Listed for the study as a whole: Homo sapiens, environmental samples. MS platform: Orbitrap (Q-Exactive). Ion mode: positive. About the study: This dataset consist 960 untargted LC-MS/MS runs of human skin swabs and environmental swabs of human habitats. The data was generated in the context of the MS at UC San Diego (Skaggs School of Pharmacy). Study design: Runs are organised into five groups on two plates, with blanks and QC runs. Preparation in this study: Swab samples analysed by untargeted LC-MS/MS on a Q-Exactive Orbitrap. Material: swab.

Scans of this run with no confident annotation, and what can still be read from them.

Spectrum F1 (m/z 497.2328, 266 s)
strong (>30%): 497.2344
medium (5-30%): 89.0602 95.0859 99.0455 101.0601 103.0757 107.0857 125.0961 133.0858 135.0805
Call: Small ions: 135.0805 C9H11O+, 107.0857 C8H11+, 103.0757 C5H11O2+, 101.0601 C5H9O2+, 95.0859 C7H11+, 89.0602 C4H9O2+. Often a marker: 89.0602 (polyethylene glycol unit); isomers are possible. No formula scored well. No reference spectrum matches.

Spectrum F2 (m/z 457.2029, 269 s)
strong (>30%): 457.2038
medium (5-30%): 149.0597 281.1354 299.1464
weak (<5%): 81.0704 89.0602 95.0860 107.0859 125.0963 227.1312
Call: C20H34NaO10+; most likely C20H34O10 as [M+Na]+. No structure assigned. Another ion of the same compound would help confirm this. (p = 0.84).
Peaks:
457.2038 precursor
299.1464 C13H24NaO6+
281.1354 C13H22NaO5+
149.0597 C9H9O2+
107.0859 C8H11+
95.0860 C7H11+
89.0602 C4H9O2+
81.0704 C6H9+

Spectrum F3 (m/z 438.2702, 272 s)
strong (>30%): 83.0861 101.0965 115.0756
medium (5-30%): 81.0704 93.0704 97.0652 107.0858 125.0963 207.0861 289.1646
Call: C20H40NO9+; most likely C20H36O9 as [M+NH4]+. No structure assigned. (p = 0.77).
Peaks:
289.1646 C14H25O6+
207.0861 C8H15O6+
115.0756 C6H11O2+
107.0858 C8H11+
101.0965 C6H13O+
97.0652 C6H9O+
93.0704 C7H9+
83.0861 C6H11+
81.0704 C6H9+

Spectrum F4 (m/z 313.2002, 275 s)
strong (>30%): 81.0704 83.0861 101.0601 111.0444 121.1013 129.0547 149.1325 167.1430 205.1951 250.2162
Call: The ion is C17H29O5+. A better scan would help confirm this. (p = 0.94).
Peaks:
205.1951 C15H25+
167.1430 C11H19O+
149.1325 C11H17+
129.0547 C6H9O3+
121.1013 C9H13+
111.0444 C6H7O2+
101.0601 C5H9O2+
83.0861 C6H11+
81.0704 C6H9+

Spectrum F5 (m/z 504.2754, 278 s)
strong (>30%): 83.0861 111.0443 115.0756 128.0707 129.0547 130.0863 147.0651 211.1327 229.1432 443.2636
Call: Small ions: 130.0863 C6H12NO2+, 129.0547 C6H9O3+, 128.0707 C6H10NO2+, 115.0756 C6H11O2+, 111.0443 C6H7O2+, 83.0861 C6H11+. Tentative formulas, best first: C28H42NO5S+ (score 0.13, explains 91%). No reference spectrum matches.

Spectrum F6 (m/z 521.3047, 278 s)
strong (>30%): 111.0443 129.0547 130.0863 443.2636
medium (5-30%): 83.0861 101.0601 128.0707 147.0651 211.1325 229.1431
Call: Small ions: 130.0863 C6H12NO2+, 129.0547 C6H9O3+, 128.0707 C6H10NO2+, 111.0443 C6H7O2+, 101.0601 C5H9O2+, 83.0861 C6H11+. Tentative formulas, best first: C28H45N2O5S+ (score 0.15, explains 100%). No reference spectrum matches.

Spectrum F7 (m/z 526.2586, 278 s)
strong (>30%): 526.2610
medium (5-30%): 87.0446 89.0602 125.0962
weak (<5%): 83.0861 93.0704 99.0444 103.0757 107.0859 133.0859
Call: Small ions: 107.0859 C8H11+, 103.0757 C5H11O2+, 99.0444 C5H7O2+, 93.0704 C7H9+, 89.0602 C4H9O2+, 87.0446 C4H7O2+, 83.0861 C6H11+. Often a marker: 89.0602 (polyethylene glycol unit); isomers are possible. No formula scored well. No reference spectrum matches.

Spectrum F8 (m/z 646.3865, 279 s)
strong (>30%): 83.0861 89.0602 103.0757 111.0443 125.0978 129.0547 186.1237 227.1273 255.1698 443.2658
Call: Small ions: 129.0547 C6H9O3+, 111.0443 C6H7O2+, 103.0757 C5H11O2+, 89.0602 C4H9O2+, 83.0861 C6H11+. Often a marker: 89.0602 (polyethylene glycol unit); isomers are possible. No formula scored well. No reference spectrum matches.

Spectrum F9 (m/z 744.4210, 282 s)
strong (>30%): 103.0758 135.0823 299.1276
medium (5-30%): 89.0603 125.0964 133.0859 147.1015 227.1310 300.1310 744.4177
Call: Small ions: 147.1015 C7H15O3+, 103.0758 C5H11O2+, 89.0603 C4H9O2+. Often a marker: 89.0603 (polyethylene glycol unit); isomers are possible. No formula scored well. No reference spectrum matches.

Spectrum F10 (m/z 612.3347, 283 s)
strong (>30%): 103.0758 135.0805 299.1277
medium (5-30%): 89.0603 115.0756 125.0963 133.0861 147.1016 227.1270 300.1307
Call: Small ions: 147.1016 C7H15O3+, 135.0805 C9H11O+, 115.0756 C6H11O2+, 103.0758 C5H11O2+, 89.0603 C4H9O2+. Often a marker: 89.0603 (polyethylene glycol unit); isomers are possible. No formula scored well. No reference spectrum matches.

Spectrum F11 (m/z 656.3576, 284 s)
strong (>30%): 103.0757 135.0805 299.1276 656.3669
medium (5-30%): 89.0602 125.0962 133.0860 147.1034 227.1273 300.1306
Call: Small ions: 135.0805 C9H11O+, 103.0757 C5H11O2+, 89.0602 C4H9O2+. Often a marker: 89.0602 (polyethylene glycol unit); isomers are possible. No formula scored well. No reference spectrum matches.

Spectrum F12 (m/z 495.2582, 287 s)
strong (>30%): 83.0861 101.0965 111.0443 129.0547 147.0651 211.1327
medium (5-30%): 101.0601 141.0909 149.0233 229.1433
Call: Ion formula probably C26H39O9+. Another ion of the same compound would help confirm this. (p = 0.77).
Peaks:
229.1433 C12H21O4+
211.1327 C12H19O3+
149.0233 C8H5O3+
147.0651 C6H11O4+
141.0909 C8H13O2+
129.0547 C6H9O3+
111.0443 C6H7O2+
101.0965 C6H13O+
101.0601 C5H9O2+
83.0861 C6H11+

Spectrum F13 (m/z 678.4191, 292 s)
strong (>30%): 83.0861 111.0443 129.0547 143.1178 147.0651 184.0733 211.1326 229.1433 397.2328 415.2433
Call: Small ions: 143.1178 C7H15N2O+, 129.0547 C6H9O3+, 111.0443 C6H7O2+, 83.0861 C6H11+. No formula scored well. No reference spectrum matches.

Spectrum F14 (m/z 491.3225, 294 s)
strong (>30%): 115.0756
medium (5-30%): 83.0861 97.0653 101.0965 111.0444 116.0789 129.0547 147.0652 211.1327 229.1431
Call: Small ions: 129.0547 C6H9O3+, 115.0756 C6H11O2+, 111.0444 C6H7O2+, 101.0965 C6H13O+, 97.0653 C6H9O+, 83.0861 C6H11+. Tentative formulas, best first: C25H47O9+ (score 0.22, explains 92%). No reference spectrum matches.

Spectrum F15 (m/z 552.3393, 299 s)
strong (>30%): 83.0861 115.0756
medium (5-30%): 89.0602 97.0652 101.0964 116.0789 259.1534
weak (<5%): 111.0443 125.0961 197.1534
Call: Small ions: 115.0756 C6H11O2+, 101.0964 C6H13O+, 97.0652 C6H9O+, 89.0602 C4H9O2+, 83.0861 C6H11+. Tentative formulas, best first: C26H50NO11+ (score 0.12, explains 86%). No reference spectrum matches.

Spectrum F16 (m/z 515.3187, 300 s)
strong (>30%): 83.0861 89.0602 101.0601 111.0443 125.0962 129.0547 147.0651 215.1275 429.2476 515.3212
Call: Ion formula probably C27H47O9+. A better scan would help confirm this. (p = 0.63).
Peaks:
515.3212 precursor
429.2476 C22H37O8+
215.1275 C11H19O4+
147.0651 C6H11O4+
129.0547 C6H9O3+
111.0443 C6H7O2+
101.0601 C5H9O2+
89.0602 C4H9O2+
83.0861 C6H11+

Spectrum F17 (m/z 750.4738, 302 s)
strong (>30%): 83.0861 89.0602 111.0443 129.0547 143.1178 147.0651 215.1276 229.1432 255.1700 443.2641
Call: Small ions: 143.1178 C7H15N2O+, 129.0547 C6H9O3+, 111.0443 C6H7O2+, 89.0602 C4H9O2+, 83.0861 C6H11+. Often a marker: 89.0602 (polyethylene glycol unit); isomers are possible. No formula scored well. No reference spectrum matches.

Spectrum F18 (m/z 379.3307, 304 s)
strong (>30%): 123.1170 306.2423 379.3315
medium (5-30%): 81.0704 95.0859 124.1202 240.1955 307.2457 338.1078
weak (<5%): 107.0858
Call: Small ions: 123.1170 C9H15+, 107.0858 C8H11+, 95.0859 C7H11+, 81.0704 C6H9+. Tentative formulas, best first: C23H43N2O2+ (score 0.26, explains 73%). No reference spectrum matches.

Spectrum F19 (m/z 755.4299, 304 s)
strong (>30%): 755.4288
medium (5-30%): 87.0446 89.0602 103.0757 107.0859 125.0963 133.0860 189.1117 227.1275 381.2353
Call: Small ions: 107.0859 C8H11+, 103.0757 C5H11O2+, 89.0602 C4H9O2+, 87.0446 C4H7O2+. Often a marker: 89.0602 (polyethylene glycol unit); isomers are possible. No formula scored well. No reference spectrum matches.

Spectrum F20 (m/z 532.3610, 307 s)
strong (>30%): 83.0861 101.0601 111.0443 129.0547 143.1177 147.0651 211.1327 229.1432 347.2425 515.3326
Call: Small ions: 143.1177 C7H15N2O+, 129.0547 C6H9O3+, 111.0443 C6H7O2+, 101.0601 C5H9O2+, 83.0861 C6H11+. Tentative formulas, best first: C24H47FN7O5+ (score 0.38, explains 89%); C26H50N3O8+ (score 0.11, explains 86%). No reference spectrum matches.

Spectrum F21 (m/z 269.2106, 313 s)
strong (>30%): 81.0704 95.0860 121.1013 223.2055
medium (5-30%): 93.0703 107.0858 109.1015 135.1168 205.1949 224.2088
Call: Ion formula probably C16H29O3+. A better scan would help confirm this. (p = 0.89).
Peaks:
223.2055 C15H27O+
205.1949 C15H25+
135.1168 C10H15+
121.1013 C9H13+
109.1015 C8H13+
107.0858 C8H11+
95.0860 C7H11+
93.0703 C7H9+
81.0704 C6H9+

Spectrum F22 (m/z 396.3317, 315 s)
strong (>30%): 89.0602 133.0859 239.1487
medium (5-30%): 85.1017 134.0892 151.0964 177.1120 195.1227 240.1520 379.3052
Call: Tentatively 2-[2-[2-[2-(2-decoxyethoxy)ethoxy]ethoxy]ethoxy]ethanol, CCCCCCCCCCOCCOCCOCCOCCOCCO or a related isomer (C20H42O6, [M+NH4]+). Likely class: Organooxygen compounds. (p = 0.57).
Peaks:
379.3052 C20H43O6+
239.1487 C10H23O6+
195.1227 C8H19O5+
177.1120 C8H17O4+
151.0964 C6H15O4+
89.0602 C4H9O2+
85.1017 C6H13+
Candidates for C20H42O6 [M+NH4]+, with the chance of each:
2-[2-[2-[2-(2-decoxyethoxy)ethoxy]ethoxy]ethoxy]ethanol, CCCCCCCCCCOCCOCCOCCOCCOCCO (0.57)
CCCCC(C)CCCCOCCOCCOCCOCCOCCO (0.06)
CCCCCC(CCC)COCCOCCOCCOCCOCCO (0.04)
none of these (0.33)

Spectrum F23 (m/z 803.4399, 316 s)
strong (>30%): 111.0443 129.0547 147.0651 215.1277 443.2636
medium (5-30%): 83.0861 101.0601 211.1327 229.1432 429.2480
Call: Small ions: 129.0547 C6H9O3+, 111.0443 C6H7O2+, 101.0601 C5H9O2+, 83.0861 C6H11+. No formula scored well. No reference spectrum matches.

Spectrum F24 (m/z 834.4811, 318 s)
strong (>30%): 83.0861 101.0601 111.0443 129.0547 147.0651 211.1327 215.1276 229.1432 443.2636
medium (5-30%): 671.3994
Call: Ion formula probably C41H72NO16+. (p = 0.51).
Peaks:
671.3994 C35H59O12+
443.2636 C23H39O8+
229.1432 C12H21O4+
215.1276 C11H19O4+
211.1327 C12H19O3+
147.0651 C6H11O4+
129.0547 C6H9O3+
111.0443 C6H7O2+
101.0601 C5H9O2+
83.0861 C6H11+

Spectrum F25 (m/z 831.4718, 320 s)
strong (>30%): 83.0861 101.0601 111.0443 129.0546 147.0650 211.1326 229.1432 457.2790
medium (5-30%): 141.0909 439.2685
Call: C42H71O16+; most likely C42H70O16 as [M+H]+. No structure assigned. (p = 0.74).
Peaks:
457.2790 C24H41O8+
439.2685 C24H39O7+
229.1432 C12H21O4+
211.1326 C12H19O3+
147.0650 C6H11O4+
141.0909 C8H13O2+
129.0546 C6H9O3+
111.0443 C6H7O2+
101.0601 C5H9O2+
83.0861 C6H11+

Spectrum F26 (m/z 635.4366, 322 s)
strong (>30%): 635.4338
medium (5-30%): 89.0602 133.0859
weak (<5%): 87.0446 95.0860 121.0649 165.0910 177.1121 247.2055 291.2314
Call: C31H64NaO11+; most likely C31H64O11 as [M+Na]+. No structure assigned. Another ion of the same compound would help confirm this. (p = 0.77).
Peaks:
635.4338 precursor
291.2314 C19H31O2+
247.2055 C17H27O+
177.1121 C8H17O4+
165.0910 C10H13O2+
121.0649 C8H9O+
95.0860 C7H11+
89.0602 C4H9O2+
87.0446 C4H7O2+

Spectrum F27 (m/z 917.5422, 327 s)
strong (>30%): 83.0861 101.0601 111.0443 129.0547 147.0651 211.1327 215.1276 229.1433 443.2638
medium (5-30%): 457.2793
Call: Small ions: 129.0547 C6H9O3+, 111.0443 C6H7O2+, 101.0601 C5H9O2+, 83.0861 C6H11+. No formula scored well. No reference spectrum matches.

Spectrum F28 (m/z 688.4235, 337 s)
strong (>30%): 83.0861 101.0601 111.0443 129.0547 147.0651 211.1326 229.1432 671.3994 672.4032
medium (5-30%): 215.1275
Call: C35H62NO12+; most likely C35H58O12 as [M+NH4]+. No structure assigned. (p = 0.77).
Peaks:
671.3994 C35H59O12+
229.1432 C12H21O4+
215.1275 C11H19O4+
211.1326 C12H19O3+
147.0651 C6H11O4+
129.0547 C6H9O3+
111.0443 C6H7O2+
101.0601 C5H9O2+
83.0861 C6H11+

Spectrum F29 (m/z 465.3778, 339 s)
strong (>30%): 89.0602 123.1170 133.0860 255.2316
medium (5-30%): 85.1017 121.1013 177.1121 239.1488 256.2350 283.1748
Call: C25H53O7+; most likely C25H52O7 as [M+H]+. No structure assigned. Likely class: Organooxygen compounds. A better scan would help confirm this. (p = 0.80).
Peaks:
283.1748 C12H27O7+
255.2316 C16H31O2+
239.1488 C10H23O6+
123.1170 C9H15+
121.1013 C9H13+
85.1017 C6H13+

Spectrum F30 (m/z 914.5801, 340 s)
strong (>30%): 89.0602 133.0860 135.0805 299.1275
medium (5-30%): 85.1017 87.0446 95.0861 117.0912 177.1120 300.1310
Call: Small ions: 135.0805 C9H11O+, 117.0912 C6H13O2+, 95.0861 C7H11+, 89.0602 C4H9O2+, 87.0446 C4H7O2+, 85.1017 C6H13+. Often a marker: 89.0602 (polyethylene glycol unit); isomers are possible. No formula scored well. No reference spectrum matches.

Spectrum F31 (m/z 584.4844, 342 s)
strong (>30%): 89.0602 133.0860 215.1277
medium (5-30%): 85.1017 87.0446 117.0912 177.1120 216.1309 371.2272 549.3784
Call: Small ions: 117.0912 C6H13O2+, 89.0602 C4H9O2+, 87.0446 C4H7O2+, 85.1017 C6H13+. Often a marker: 89.0602 (polyethylene glycol unit); isomers are possible. No formula scored well. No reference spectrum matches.

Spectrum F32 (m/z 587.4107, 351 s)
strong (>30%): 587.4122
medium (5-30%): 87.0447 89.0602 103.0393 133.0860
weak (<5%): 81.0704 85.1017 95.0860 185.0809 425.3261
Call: Tentatively CCCCCCCCCCCCCCCC(=O)OCCOCCOCCOCCOCCOCCOCCO or a related isomer (C30H60O9, [M+Na]+). Likely class: Fatty Acyls. Another ion of the same compound would help confirm this. (p = 0.66).
Peaks:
587.4122 precursor
185.0809 C9H13O4+
103.0393 C4H7O3+
95.0860 C7H11+
89.0602 C4H9O2+
87.0447 C4H7O2+
85.1017 C6H13+
81.0704 C6H9+

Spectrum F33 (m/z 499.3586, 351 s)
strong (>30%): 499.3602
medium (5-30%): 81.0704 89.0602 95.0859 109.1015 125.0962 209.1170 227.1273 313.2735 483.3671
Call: Small ions: 109.1015 C8H13+, 95.0859 C7H11+, 89.0602 C4H9O2+, 81.0704 C6H9+. Often a marker: 89.0602 (polyethylene glycol unit); isomers are possible. Tentative formulas, best first: C26H52NaO7+ (score 0.09, explains 95%). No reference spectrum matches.

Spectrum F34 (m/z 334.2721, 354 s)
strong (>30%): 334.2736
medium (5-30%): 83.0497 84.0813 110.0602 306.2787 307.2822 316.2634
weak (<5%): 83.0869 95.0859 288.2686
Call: Ion formula probably C21H36NO2+. (p = 0.80).
Peaks:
334.2736 precursor
316.2634 C21H34NO+
306.2787 C20H36NO+
288.2686 C20H34N+
110.0602 C6H8NO+
95.0859 C7H11+
84.0813 C5H10N+
83.0497 C5H7O+
